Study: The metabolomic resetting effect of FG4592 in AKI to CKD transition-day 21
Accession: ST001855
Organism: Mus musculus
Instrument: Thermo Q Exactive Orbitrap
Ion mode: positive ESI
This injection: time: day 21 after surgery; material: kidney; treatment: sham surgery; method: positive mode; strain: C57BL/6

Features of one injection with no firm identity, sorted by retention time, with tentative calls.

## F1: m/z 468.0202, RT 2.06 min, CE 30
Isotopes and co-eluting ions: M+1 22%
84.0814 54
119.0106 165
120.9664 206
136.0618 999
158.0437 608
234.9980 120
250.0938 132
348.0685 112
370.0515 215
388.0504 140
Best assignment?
Fragments with one fitting formula: 136.0618 C5H6N5+, 84.0814 C5H10N+.

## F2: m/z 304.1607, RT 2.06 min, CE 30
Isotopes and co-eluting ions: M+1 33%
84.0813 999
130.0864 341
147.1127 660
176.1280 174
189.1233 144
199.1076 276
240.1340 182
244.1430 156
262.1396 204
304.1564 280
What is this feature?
Fragments with one fitting formula: 147.1127 C6H15N2O2+, 84.0813 C5H10N+.

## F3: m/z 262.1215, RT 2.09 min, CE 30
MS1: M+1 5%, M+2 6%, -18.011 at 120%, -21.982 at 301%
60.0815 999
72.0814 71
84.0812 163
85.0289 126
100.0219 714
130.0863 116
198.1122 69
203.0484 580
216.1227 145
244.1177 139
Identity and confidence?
Ion formula probably C10H20N3O3S+. Another ion of the same compound would help confirm this.
Peak assignments: m/z 203.0484 C7H11N2O3S+ (C3H9N lost) | m/z 198.1122 C10H16NO3+ (H4N2S lost) | m/z 130.0863 C6H12NO2+ | m/z 100.0219 C4H6NS+ | m/z 85.0289 C4H5O2+ | m/z 84.0812 C5H10N+ | m/z 72.0814 C4H10N+ | m/z 60.0815 C3H10N+

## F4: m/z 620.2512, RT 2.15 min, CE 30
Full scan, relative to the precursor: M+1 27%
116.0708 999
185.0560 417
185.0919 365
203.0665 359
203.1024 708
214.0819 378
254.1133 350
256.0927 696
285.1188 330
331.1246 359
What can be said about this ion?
Fragments with one fitting formula: 116.0708 C5H10NO2+.

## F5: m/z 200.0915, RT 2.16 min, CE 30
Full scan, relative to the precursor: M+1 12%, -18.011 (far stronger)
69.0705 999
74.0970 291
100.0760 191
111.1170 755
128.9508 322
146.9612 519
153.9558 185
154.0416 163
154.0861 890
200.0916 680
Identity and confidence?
Ion formula probably C9H14NO4+.

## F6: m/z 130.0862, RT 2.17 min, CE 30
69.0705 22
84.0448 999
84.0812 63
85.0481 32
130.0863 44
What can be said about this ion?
Tentatively Pipecolic acid, O=C(O)C1CCCCN1 (C6H11NO2, [M+H]+). Class: Carboxylic acids and derivatives. The spectrum may be mixed.
Candidates for C6H11NO2 [M+H]+, with the chance of each: Pipecolic acid, O=C(O)C1CCCCN1 (0.65) | other (0.35)
Peak assignments: m/z 130.0863 precursor | m/z 84.0812 C5H10N+ (CH2O2 lost) | m/z 84.0448 C4H6NO+ (C2H6O lost)

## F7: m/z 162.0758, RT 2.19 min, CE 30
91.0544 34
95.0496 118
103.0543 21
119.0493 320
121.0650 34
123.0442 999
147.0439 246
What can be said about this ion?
Ion formula probably C6H12NO4+. Some main peaks are unassigned, so the spectrum may be mixed. The spectrum may be mixed.

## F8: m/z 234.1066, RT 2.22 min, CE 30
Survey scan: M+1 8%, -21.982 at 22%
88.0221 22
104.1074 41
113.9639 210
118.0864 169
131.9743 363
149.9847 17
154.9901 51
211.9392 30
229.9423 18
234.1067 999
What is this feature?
Fragments with one fitting formula: 118.0864 C5H12NO2+.

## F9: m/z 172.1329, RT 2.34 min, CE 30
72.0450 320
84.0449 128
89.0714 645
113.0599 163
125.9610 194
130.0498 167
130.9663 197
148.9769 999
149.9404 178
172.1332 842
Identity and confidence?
C9H18NO2+; most likely C9H17NO2 as [M+H]+. No structure assigned. The spectrum may be mixed.

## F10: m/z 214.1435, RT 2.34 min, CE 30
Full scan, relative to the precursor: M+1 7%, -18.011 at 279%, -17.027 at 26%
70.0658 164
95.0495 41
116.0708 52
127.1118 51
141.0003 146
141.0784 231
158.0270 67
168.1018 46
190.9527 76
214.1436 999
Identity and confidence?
Ion formula probably C11H20NO3+. Another ion of the same compound would help confirm this.
Peak assignments: m/z 214.1436 precursor | m/z 168.1018 C9H14NO2+ (C2H6O lost) | m/z 127.1118 C8H15O+ (C3H5NO2 lost) | m/z 116.0708 C5H10NO2+ (C6H10O lost) | m/z 95.0495 C6H7O+ | m/z 70.0658 C4H8N+

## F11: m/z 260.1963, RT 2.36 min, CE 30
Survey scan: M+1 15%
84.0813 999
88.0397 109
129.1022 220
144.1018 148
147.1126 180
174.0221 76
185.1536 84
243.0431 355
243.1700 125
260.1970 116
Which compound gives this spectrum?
Tentatively H-Lys-Leu-OH, CC(C)CC(NC(=O)C(N)CCCCN)C(=O)O or a related isomer (C12H25N3O3, [M+H]+). Class: Carboxylic acids and derivatives.
Candidates for C12H25N3O3 [M+H]+, with the chance of each: H-Lys-Leu-OH, CC(C)CC(NC(=O)C(N)CCCCN)C(=O)O (0.54) | Lysyl-Isoleucine, CCC(C)C(NC(=O)C(N)CCCCN)C(=O)O (0.04) | other (0.42)
Peak assignments: m/z 260.1970 precursor | m/z 243.1700 C12H23N2O3+ (NH3 lost) | m/z 185.1536 C11H21O2+ (CH5N3O lost) | m/z 147.1126 C6H15N2O2+ | m/z 144.1018 C7H14NO2+ | m/z 129.1022 C6H13N2O+ | m/z 88.0397 C3H6NO2+ | m/z 84.0813 C5H10N+

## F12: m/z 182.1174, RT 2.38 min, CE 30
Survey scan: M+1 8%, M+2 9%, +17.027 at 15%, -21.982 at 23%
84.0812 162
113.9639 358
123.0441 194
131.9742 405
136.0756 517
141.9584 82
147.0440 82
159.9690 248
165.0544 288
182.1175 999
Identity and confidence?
Ion formula probably C10H16NO2+.

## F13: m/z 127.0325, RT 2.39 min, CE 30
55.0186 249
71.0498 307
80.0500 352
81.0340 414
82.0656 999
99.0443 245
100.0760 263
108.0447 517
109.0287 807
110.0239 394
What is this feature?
Fragments with one fitting formula: 80.0500 C5H6N+. The spectrum may be mixed.

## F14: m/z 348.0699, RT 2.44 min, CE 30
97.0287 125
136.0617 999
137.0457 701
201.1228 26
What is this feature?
[M+H]+ of C10H14N5O7P; probably adenosine 5'-monophosphate, Nc1ncnc2c1ncn2C1OC(COP(=O)(O)O)C(O)C1O or a near isomer. Class: Purine nucleotides.
Candidates for C10H14N5O7P [M+H]+, with the chance of each: adenosine 5'-monophosphate, Nc1ncnc2c1ncn2C1OC(COP(=O)(O)O)C(O)C1O (0.41) | 2'-Adenylic acid, Nc1ncnc2c1ncn2C1OC(CO)C(O)C1OP(=O)(O)O (0.19) | 3'-AMP, Nc1ncnc2c1ncn2C1OC(CO)C(OP(=O)(O)O)C1O (0.16) | N=c1ncn(C2OC(COP(=O)(O)O)C(O)C2O)c2nc[nH]c12 (0.05) | other (0.19)
Peak assignments: m/z 97.0287 C5H5O2+

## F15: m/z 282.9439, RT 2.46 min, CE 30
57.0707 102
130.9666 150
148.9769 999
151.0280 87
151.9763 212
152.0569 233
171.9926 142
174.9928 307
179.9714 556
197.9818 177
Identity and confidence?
Probably not a sample metabolite as such: iron adduct ion, FeC5H9NO7S+.
